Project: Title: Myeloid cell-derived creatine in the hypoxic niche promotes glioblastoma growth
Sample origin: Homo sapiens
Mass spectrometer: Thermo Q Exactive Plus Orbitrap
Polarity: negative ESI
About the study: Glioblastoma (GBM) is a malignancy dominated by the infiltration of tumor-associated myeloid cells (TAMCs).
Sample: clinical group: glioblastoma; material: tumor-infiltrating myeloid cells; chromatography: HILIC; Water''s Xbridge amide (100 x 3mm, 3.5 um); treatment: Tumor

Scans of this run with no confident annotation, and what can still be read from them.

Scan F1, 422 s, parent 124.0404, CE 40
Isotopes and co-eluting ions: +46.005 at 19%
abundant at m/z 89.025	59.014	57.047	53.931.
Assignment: C6H6NO2-; most likely C6H7NO2 as [M-H]-. No structure assigned. Much of the strong signal is not assigned to this ion.

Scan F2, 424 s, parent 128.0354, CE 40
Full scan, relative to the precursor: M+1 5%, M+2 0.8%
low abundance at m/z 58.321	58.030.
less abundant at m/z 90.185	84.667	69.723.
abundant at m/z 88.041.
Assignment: The ion is C5H6NO3-. Confidence 0.94.
Assigned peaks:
m/z 58.030 C2H4NO- (loss of C3H2O2)

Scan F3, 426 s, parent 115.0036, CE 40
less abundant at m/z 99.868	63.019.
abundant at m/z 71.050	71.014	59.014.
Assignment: The ion is C4H3O4-. A better scan would help confirm this. The spectrum may be mixed.

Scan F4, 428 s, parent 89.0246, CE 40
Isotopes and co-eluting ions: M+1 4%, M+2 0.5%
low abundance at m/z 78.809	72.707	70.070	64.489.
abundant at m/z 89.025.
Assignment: The ion is C3H5O3-. A better scan would help confirm this.

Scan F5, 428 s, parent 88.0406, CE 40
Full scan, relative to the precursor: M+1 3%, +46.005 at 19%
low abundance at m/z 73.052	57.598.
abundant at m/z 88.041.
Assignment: Ion formula probably C3H6NO2-. Possibly formed in the source.

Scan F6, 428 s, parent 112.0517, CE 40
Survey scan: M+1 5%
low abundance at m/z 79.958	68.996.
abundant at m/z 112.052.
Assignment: C4H6N3O-; most likely C4H7N3O as [M-H]-. No structure assigned.

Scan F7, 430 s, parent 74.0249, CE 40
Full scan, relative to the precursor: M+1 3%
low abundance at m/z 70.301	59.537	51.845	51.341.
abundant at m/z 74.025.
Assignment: The ion is C2H4NO2-. Possibly formed in the source.

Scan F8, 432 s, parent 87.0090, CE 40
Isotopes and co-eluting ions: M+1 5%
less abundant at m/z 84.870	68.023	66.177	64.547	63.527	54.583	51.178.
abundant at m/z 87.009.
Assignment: The ion is C3H3O3-. A better scan would help confirm this. Much of the strong signal is not assigned to this ion.

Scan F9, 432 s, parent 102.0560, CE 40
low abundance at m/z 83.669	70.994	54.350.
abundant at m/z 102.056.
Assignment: The ion is C4H8NO2-. A better scan would help confirm this. The spectrum may be mixed.

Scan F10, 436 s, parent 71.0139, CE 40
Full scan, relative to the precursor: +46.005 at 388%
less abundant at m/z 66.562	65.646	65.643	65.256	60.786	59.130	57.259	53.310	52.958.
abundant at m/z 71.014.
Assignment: The ion is C3H3O2-. Possibly formed in the source. Much of the strong signal is not assigned to this ion.

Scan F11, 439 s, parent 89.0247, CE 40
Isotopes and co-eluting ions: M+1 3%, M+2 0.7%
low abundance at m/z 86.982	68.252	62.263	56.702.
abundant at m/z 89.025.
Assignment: The ion is C3H5O3-. A better scan would help confirm this.

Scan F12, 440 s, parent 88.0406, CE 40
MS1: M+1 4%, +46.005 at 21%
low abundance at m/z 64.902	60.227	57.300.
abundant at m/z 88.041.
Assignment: The ion is C3H6NO2-. A better scan would help confirm this.

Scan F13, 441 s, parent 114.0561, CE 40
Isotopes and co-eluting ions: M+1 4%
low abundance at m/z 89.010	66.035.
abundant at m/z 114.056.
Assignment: C5H8NO2-; most likely C5H9NO2 as [M-H]-. No structure assigned. A better scan would help confirm this. Confidence 0.84.
Possible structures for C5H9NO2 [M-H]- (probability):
N-Methyldiacetamide, CC(=O)N(C)C(C)=O (0.12)
2-(prop-1-en-2-ylamino)acetic acid, C=C(C)NCC(=O)O (0.08)
N-hydroxy-N-prop-1-en-2-ylacetamide, C=C(C)N(O)C(C)=O (0.03)
N-(2-oxopropyl)acetamide, CC(=O)CNC(C)=O (0.03)
not listed (0.74)
Assigned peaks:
m/z 66.035 C4H4N- (loss of CH4O2)
m/z 114.056 C5H8NO2- precursor

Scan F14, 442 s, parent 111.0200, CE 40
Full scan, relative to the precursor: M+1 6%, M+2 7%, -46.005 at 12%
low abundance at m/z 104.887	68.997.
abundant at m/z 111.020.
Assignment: The ion is C4H3N2O2-. A better scan would help confirm this.

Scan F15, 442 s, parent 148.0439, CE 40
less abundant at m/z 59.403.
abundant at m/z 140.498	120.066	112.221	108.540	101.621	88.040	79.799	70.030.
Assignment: The ion is C5H10NO2S-. Much of the strong signal is not assigned to this ion.
